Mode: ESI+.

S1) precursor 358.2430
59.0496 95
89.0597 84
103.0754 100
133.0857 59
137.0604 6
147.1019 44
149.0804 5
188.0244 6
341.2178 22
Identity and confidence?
[M+NH4]+ of C15H32O8, probably COCCOCCOCCOCCOCCOCCOCCO. Class: Organooxygen compounds. Retention time: 2.7 min.
Ranked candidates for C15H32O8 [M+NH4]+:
  COCCOCCOCCOCCOCCOCCOCCO 79%
  something else 21%
Peak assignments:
  341.2178: C15H33O8+ (loss of NH3)
  149.0804: C6H13O4+ (*OCCOCCOCCO)
  147.1019: C7H15O3+ (*CCOCCOCCOC)
  137.0604: C8H9O2+
  133.0857: C6H13O3+
  103.0754: C5H11O2+ (*CCOCCOC)
  89.0597: C4H9O2+
  59.0496: C3H7O+

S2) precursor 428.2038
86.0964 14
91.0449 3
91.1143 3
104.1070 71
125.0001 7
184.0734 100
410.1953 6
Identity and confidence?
Likely the lipid LPC 9:1;O2 (C17H34NO9P, [M+H]+). Retention time: 2.7 min.
Peak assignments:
  184.0734: C5H15NO4P+
  125.0001: C2H6O4P+
  104.1070: C5H14NO+
  86.0964: C5H12N+

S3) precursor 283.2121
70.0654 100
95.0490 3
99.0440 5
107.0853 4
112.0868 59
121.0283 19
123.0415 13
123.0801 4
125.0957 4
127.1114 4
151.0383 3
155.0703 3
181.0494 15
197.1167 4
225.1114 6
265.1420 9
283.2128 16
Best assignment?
By mass alone: 112.0868 C5H10N3+, 70.0654 C4H8N+. Commonly read as 70.0654 (proline immonium), though other structures fit. Tentative formulas, best first: C14H27N4O2+ 0.15. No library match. Retention time: 3.0 min.

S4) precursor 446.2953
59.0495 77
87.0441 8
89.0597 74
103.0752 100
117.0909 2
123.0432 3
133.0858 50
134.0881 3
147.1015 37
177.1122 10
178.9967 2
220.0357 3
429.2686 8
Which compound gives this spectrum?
[M+NH4]+ of C19H40O10, probably nonaethylene glycol monomethyl ether, COCCOCCOCCOCCOCCOCCOCCOCCOCCO. Class: Organooxygen compounds. Retention time: 2.9 min.
Ranked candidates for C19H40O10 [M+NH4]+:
  nonaethylene glycol monomethyl ether, COCCOCCOCCOCCOCCOCCOCCOCCOCCO 74%
  something else 26%
Peak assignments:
  429.2686: C19H41O10+ (loss of NH3)
  177.1122: C8H17O4+
  147.1015: C7H15O3+ (*CCOCCOCCOC)
  133.0858: C6H13O3+
  103.0752: C5H11O2+ (*CCOCCOC)
  89.0597: C4H9O2+
  87.0441: C4H7O2+
  59.0495: C3H7O+

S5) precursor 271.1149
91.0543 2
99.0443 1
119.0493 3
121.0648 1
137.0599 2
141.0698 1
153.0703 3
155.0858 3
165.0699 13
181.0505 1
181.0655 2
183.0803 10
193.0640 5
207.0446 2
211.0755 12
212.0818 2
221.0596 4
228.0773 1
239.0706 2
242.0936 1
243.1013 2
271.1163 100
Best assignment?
Reads as calcium adduct ion (CaC11H23N2OS+). Retention time: 2.7 min.

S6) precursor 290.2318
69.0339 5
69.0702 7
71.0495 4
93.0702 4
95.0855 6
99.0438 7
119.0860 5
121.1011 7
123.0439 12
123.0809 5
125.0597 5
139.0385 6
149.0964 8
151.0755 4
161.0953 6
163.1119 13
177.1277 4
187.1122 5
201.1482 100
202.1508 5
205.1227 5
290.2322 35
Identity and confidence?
Ion formula probably C15H32NO4+. Retention time: 2.7 min.
Peak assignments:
  290.2322: precursor
  201.1482: C11H21O3+ (loss of C4H11NO)
  151.0755: C9H11O2+
  149.0964: C10H13O+
  125.0597: C7H9O2+
  123.0809: C8H11O+
  123.0439: C7H7O2+
  121.1011: C9H13+
  119.0860: C9H11+
  99.0438: C5H7O2+
  95.0855: C7H11+
  93.0702: C7H9+
  69.0702: C5H9+
  69.0339: C4H5O+

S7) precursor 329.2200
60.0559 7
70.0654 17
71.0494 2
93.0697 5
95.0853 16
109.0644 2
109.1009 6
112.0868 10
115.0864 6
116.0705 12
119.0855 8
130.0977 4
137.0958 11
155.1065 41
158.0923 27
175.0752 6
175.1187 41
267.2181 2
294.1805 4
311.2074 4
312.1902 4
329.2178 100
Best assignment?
Ion C15H29N4O4+, likely [M+H]+ of C15H28N4O4; structure open. Retention time: 2.9 min.
Peak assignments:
  329.2178: precursor
  311.2074: C15H27N4O3+ (loss of H2O)
  294.1805: C15H24N3O3+ (loss of H2O + NH3)
  267.2181: C14H27N4O+ (loss of CH2O3)
  175.1187: C6H15N4O2+
  175.0752: C11H11O2+
  158.0923: C6H12N3O2+
  155.1065: C9H15O2+
  137.0958: C9H13O+
  130.0977: C5H12N3O+
  119.0855: C9H11+
  116.0705: C5H10NO2+
  115.0864: C5H11N2O+
  112.0868: C5H10N3+
  109.1009: C8H13+
  109.0644: C7H9O+
  95.0853: C7H11+
  93.0697: C7H9+
  71.0494: C4H7O+
  70.0654: C4H8N+

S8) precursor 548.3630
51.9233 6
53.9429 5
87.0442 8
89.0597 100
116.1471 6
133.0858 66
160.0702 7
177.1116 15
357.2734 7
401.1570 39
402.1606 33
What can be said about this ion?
Ion C24H54NO12+, likely [M+NH4]+ of C24H50O12; structure open. Class: Organooxygen compounds. Retention time: 2.9 min.
Ranked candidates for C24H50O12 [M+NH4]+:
  OCCOCCOCCOCCOCCOCCCCOCCOCCOCCOCCOCCO (in silico) 10%
  CCOCCOCCOCCOCCOCCOCCOCCOCCOCCOCCOCCO (in silico) 3%
  something else 87%
Peak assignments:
  177.1116: C8H17O4+
  133.0858: C6H13O3+
  89.0597: C4H9O2+
  87.0442: C4H7O2+

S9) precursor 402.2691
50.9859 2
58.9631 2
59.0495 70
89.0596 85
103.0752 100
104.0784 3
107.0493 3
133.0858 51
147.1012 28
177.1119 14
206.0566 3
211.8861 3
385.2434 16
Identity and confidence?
[M+NH4]+ of C17H36O9, probably COCCOCCOCCOCCOCCOCCOCCOCCO. Class: Organooxygen compounds. Retention time: 2.8 min.
Ranked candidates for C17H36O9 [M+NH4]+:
  COCCOCCOCCOCCOCCOCCOCCOCCO 75%
  something else 25%
Peak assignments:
  385.2434: C17H37O9+ (loss of NH3)
  177.1119: C8H17O4+
  147.1012: C7H15O3+ (*CCOCCOCCOC)
  133.0858: C6H13O3+
  103.0752: C5H11O2+ (*CCOCCOC)
  89.0596: C4H9O2+
  59.0495: C3H7O+

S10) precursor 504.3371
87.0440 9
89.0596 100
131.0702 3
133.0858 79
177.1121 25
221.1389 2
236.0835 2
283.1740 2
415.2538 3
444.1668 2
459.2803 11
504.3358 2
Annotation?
[M+NH4]+ of C22H46O11; best candidate, uncertain: CCOCCOCCOCCOCCOCCOCCOCCOCCOCCOCCO. Class: Organooxygen compounds. Retention time: 2.8 min.
Ranked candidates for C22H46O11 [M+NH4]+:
  CCOCCOCCOCCOCCOCCOCCOCCOCCOCCOCCO 64%
  OCCOCCOCCOCCOCCCCOCCOCCOCCOCCOCCO 3%
  something else 33%
Peak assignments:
  504.3358: precursor
  459.2803: C20H43O11+ (loss of C2H7N)
  177.1121: C8H17O4+
  133.0858: C6H13O3+
  89.0596: C4H9O2+
  87.0440: C4H7O2+

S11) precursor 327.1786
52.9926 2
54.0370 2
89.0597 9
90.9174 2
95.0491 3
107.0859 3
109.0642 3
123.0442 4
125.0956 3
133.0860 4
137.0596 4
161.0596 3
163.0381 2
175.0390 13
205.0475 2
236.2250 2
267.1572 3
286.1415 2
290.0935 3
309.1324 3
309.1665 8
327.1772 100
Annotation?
Mass differences fit C2H4O2 to 267.1572. By mass alone: 133.0860 C6H13O3+, 125.0956 C8H13O+, 123.0442 C7H7O2+, 107.0859 C8H11+, 95.0491 C6H7O+, 89.0597 C4H9O2+. Commonly read as 133.0860 (polyethylene glycol unit), 89.0597 (polyethylene glycol unit), though other structures fit. No formula scored well. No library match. Retention time: 2.7 min.

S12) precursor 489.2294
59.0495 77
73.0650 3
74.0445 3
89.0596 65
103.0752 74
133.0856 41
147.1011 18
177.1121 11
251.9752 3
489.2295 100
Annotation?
Tentative formulas, best first: C21H38NaO11+ 0.69; C27H37O6S+ 0.20. The first would be C21H38O11 as [M+Na]+. Assuming C21H38NaO11+: assigned ions: 177.1121 C8H17O4+, 147.1011 C7H15O3+, 133.0856 C6H13O3+, 103.0752 C5H11O2+, 89.0596 C4H9O2+, 59.0495 C3H7O+. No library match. Retention time: 3.0 min.

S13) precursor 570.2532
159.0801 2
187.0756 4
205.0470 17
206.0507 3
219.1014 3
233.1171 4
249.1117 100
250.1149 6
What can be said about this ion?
Ion C27H40NO12+, likely [M+NH4]+ of C27H36O12; structure open. Class: Lignan glycosides. Retention time: 3.0 min.
Ranked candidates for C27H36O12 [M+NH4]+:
  Lyoniside, COc1cc(C2c3c(cc(OC)c(O)c3OC)CC(CO)C2COC2OCC(O)C(O)C2O)cc(OC)c1O 30%
  something else 70%
Peak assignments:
  249.1117: C14H17O4+

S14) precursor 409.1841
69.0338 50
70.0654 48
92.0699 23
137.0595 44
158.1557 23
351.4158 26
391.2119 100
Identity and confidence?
By mass alone: 92.0699 C3H10NO2+, 70.0654 C4H8N+, 69.0338 C4H5O+. Commonly read as 70.0654 (proline immonium), though other structures fit. No formula scored well. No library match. Retention time: 2.8 min.

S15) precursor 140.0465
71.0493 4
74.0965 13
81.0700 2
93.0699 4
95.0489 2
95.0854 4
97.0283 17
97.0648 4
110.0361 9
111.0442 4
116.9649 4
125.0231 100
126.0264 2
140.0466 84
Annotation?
By mass alone: 125.0231 C6H5O3+, 97.0283 C5H5O2+. Tentative formulas, best first: C3H11NO3P+ 0.32. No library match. Retention time: 3.0 min.

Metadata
Organism: Homo sapiens
Mass spectrometer: Q Exactive
Study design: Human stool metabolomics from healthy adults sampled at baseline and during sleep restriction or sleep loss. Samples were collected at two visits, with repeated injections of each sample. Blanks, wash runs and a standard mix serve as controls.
This injection: treatment: sleep restriction/sleep loss; time: visit 2; method: C18 reverse phase, positive mode, Q Exactive; extract: ethanol-water (9:1); material: stool
Study: ONR Primary - Stool
Keywords: metabolomics, GNPS, Humans, Sleep
MassIVE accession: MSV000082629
